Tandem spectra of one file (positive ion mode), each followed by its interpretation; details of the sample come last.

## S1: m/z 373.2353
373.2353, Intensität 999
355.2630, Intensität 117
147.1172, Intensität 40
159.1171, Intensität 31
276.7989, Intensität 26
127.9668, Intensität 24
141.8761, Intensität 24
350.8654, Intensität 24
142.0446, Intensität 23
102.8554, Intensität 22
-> Ion formula probably C21H34NaO4+. Retention 4.2 min.

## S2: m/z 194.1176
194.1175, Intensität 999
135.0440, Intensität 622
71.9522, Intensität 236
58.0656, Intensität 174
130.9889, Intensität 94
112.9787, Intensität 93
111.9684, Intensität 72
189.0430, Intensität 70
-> Ion C11H16NO2+, likely [M]+ of C11H16NO2; structure open. Retention 4.2 min.
Peak formulas, by exact mass: 194.1175 C11H16NO2+ precursor | 135.0440 C8H7O2+ | 58.0656 C3H8N+
Candidates for C11H16NO2 [M]+, with the chance of each: (4-carboxyphenyl)methyl-trimethylazanium, C[N+](C)(C)Cc1ccc(C(=O)O)cc1 48% | (3-carboxyphenyl)methyl-trimethylazanium, C[N+](C)(C)Cc1cccc(C(=O)O)c1 3% | none of these 49%

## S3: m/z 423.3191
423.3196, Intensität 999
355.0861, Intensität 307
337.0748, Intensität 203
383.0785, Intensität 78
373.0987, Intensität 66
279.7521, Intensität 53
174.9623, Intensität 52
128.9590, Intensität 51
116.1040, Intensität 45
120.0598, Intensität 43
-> Composition C22H44N2NaO4+; not identified further. This ion alone may not settle the call. Retention 4.2 min.

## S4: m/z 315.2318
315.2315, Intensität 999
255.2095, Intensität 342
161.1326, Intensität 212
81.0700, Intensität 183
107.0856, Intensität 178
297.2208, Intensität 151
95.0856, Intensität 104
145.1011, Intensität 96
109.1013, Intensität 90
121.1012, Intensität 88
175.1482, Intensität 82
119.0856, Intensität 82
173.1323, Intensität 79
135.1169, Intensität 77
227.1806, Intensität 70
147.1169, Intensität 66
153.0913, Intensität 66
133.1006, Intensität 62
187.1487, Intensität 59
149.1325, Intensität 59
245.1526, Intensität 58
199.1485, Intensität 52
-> Composition C21H31O2+; not identified further. Retention 4.2 min.
Peak formulas, by exact mass: 315.2315 C21H31O2+ precursor | 297.2208 C21H29O+ | 199.1485 C15H19+ | 187.1487 C14H19+ | 175.1482 C13H19+ | 173.1323 C13H17+ | 161.1326 C12H17+ | 153.0913 C9H13O2+ | 149.1325 C11H17+ | 147.1169 C11H15+ | 145.1011 C11H13+ | 135.1169 C10H15+ | 133.1006 C10H13+ | 121.1012 C9H13+ | 119.0856 C9H11+ | 109.1013 C8H13+ | 107.0856 C8H11+ | 95.0856 C7H11+ | 81.0700 C6H9+

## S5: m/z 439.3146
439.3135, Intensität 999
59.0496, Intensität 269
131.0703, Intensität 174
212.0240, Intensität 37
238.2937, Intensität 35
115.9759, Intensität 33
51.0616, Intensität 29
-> Low-mass fragments fit 131.0703 C6H11O3+, 59.0496 C3H7O+. No formula scored well. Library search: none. Retention 4.3 min.

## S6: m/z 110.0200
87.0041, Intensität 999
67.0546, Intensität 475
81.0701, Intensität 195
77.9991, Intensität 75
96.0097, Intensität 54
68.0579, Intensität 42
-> Probably not a sample metabolite as such: magnesium adduct ion, MgC2H4N3O+. This scan alone may not settle the call. Retention 4.4 min.

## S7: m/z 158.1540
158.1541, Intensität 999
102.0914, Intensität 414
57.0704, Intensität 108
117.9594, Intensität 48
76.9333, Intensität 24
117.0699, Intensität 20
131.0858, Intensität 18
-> Ion C9H20NO+, likely [M+H]+ of C9H19NO; structure open. This scan alone may not settle the call. Retention 4.6 min.
Peak formulas, by exact mass: 158.1541 C9H20NO+ precursor | 102.0914 C5H12NO+ | 57.0704 C4H9+

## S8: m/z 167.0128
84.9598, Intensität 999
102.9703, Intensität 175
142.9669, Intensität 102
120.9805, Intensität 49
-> Reads as inorganic or metal-containing ion. Retention 4.6 min.

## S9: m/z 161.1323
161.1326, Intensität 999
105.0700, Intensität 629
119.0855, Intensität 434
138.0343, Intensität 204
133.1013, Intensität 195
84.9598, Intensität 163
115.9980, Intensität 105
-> Composition C12H17+; not identified further. This scan alone may not settle the call. Retention 4.6 min.
Peak formulas, by exact mass: 161.1326 C12H17+ precursor | 133.1013 C10H13+ | 119.0855 C9H11+ | 105.0700 C8H9+

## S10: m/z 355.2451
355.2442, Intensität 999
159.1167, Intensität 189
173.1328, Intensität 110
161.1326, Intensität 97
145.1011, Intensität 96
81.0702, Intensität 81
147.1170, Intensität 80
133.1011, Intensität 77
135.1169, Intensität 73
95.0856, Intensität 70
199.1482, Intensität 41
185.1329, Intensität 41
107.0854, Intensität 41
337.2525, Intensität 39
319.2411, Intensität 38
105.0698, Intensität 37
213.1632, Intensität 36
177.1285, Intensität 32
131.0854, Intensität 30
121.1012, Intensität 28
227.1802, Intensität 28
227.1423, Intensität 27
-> Low-mass fragments fit 173.1328 C13H17+, 161.1326 C12H17+, 159.1167 C12H15+, 147.1170 C11H15+, 145.1011 C11H13+, 135.1169 C10H15+, 133.1011 C10H13+, 131.0854 C10H11+, 121.1012 C9H13+, 107.0854 C8H11+, 105.0698 C8H9+, 95.0856 C7H11+, 81.0702 C6H9+. Formula candidates: C24H35S+ (92% of fragment height). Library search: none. Retention 4.6 min.

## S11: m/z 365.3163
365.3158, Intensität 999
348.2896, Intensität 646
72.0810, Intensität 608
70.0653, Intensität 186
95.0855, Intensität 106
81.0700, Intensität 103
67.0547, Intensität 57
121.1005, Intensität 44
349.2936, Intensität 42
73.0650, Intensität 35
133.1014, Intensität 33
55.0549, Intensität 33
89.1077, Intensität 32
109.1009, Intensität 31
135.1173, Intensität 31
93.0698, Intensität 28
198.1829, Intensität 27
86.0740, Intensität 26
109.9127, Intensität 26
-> Tentatively the lipid FA 18:3;O amide of putrescine (C22H40N2O2, [M+H]+). Retention 4.6 min.
Peak formulas, by exact mass: 365.3158 C22H41N2O2+ precursor | 348.2896 C22H38NO2+ | 135.1173 C10H15+ | 133.1014 C10H13+ | 121.1005 C9H13+ | 109.1009 C8H13+ | 95.0855 C7H11+ | 93.0698 C7H9+ | 89.1077 C4H13N2+ | 81.0700 C6H9+ | 73.0650 C4H9O+ | 72.0810 C4H10N+ | 70.0653 C4H8N+ | 67.0547 C5H7+ | 55.0549 C4H7+

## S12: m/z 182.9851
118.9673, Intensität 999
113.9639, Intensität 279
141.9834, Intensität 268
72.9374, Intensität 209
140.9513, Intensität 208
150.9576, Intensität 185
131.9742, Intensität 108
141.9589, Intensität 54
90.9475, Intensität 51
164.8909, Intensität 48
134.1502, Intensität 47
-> Reads as inorganic or metal-containing ion. Retention 4.7 min.

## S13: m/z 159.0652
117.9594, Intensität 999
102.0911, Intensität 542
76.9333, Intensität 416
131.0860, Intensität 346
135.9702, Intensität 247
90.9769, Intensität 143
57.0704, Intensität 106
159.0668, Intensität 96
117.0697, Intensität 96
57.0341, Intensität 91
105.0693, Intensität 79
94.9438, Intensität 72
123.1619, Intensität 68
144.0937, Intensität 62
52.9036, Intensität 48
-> Reads as inorganic or metal-containing ion. This scan alone may not settle the call. Retention 4.7 min.

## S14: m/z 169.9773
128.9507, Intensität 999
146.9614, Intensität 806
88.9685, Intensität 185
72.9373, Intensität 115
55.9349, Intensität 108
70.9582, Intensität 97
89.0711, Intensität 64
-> Reads as inorganic or metal-containing ion. Retention 4.7 min.

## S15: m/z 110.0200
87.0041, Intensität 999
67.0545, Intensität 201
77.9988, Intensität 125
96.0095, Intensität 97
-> Probably not a sample metabolite as such: magnesium adduct ion, MgC2H4N3O+. This scan alone may not settle the call. Retention 4.7 min.

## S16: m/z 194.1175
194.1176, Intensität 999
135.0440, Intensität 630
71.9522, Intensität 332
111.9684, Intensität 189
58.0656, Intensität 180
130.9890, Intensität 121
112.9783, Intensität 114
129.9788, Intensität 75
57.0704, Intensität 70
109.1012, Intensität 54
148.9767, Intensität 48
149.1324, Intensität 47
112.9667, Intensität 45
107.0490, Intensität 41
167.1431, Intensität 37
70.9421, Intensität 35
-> Ion C11H16NO2+, likely [M]+ of C11H16NO2; structure open. Retention 4.8 min.
Peak formulas, by exact mass: 194.1176 C11H16NO2+ precursor | 135.0440 C8H7O2+ | 109.1012 C8H13+ | 107.0490 C7H7O+ | 58.0656 C3H8N+ | 57.0704 C4H9+
Candidates for C11H16NO2 [M]+, with the chance of each: (4-carboxyphenyl)methyl-trimethylazanium, C[N+](C)(C)Cc1ccc(C(=O)O)cc1 48% | (3-carboxyphenyl)methyl-trimethylazanium, C[N+](C)(C)Cc1cccc(C(=O)O)c1 3% | none of these 49%

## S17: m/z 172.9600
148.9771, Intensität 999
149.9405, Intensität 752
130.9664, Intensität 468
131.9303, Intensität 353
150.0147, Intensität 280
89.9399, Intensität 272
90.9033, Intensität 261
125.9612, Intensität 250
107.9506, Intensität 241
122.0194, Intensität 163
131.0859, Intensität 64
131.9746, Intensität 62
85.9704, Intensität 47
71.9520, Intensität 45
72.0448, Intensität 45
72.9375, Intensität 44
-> Reads as inorganic or metal-containing ion. Retention 5.0 min.

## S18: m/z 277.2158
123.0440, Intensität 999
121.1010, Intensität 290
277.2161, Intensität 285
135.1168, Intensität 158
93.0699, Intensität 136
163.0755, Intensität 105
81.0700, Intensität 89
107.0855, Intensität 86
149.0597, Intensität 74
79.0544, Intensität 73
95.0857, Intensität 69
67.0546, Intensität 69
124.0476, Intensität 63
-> Ion C18H29O2+, likely [M+H]+ of C18H28O2; structure open. This scan alone may not settle the call. Retention 5.0 min.
Peak formulas, by exact mass: 277.2161 C18H29O2+ precursor | 163.0755 C10H11O2+ | 149.0597 C9H9O2+ | 135.1168 C10H15+ | 123.0440 C7H7O2+ | 121.1010 C9H13+ | 107.0855 C8H11+ | 95.0857 C7H11+ | 93.0699 C7H9+ | 81.0700 C6H9+ | 79.0544 C6H7+ | 67.0546 C5H7+

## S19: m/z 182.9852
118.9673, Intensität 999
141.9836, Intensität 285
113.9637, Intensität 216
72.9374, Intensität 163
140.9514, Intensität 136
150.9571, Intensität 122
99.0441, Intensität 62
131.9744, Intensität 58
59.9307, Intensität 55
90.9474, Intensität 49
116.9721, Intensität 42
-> Reads as inorganic or metal-containing ion. Retention 5.1 min.

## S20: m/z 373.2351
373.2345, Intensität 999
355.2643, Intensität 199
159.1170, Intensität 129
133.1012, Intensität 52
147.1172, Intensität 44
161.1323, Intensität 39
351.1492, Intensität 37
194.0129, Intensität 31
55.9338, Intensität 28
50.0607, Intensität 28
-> Ion formula probably C21H34NaO4+. This scan alone may not settle the call. Retention 5.1 min.

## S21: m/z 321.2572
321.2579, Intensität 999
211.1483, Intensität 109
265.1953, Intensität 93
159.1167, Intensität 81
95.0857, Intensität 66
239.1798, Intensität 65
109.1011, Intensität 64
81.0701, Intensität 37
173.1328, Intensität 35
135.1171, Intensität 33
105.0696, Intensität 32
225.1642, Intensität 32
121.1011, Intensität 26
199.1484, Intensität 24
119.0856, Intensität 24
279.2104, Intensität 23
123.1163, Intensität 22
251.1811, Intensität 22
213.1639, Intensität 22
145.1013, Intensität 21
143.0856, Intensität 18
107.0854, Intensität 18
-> Ion formula probably C24H33+. Retention 5.1 min.
Peak formulas, by exact mass: 321.2579 C24H33+ precursor | 279.2104 C21H27+ | 265.1953 C20H25+ | 239.1798 C18H23+ | 225.1642 C17H21+ | 213.1639 C16H21+ | 211.1483 C16H19+ | 199.1484 C15H19+ | 173.1328 C13H17+ | 159.1167 C12H15+ | 145.1013 C11H13+ | 143.0856 C11H11+ | 135.1171 C10H15+ | 123.1163 C9H15+ | 121.1011 C9H13+ | 119.0856 C9H11+ | 109.1011 C8H13+ | 107.0854 C8H11+ | 105.0696 C8H9+ | 95.0857 C7H11+ | 81.0701 C6H9+
Candidates for C24H36O2 [M+H-2H2O]+, with the chance of each: CC12CCC(O)CC1=CC(O)C1C2CCC2(C)C(C3=CCCC3)CCC12 39% | CC12CCC(C3=CCCC3)CC1=CC(O)C1C2CCC2(C)C(O)CCC12 8% | none of these 53%

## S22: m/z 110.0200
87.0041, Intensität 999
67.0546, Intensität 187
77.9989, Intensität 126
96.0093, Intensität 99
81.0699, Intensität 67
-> Probably not a sample metabolite as such: magnesium adduct ion, MgC2H4N3O+. This scan alone may not settle the call. Retention 5.1 min.

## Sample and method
Source: Rattus
Acquired on: Q Exactive
Preparation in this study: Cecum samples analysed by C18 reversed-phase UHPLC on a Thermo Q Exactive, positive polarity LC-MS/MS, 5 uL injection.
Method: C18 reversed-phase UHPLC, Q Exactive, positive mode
Material: cecum
Project: SEED - Rat Cecum
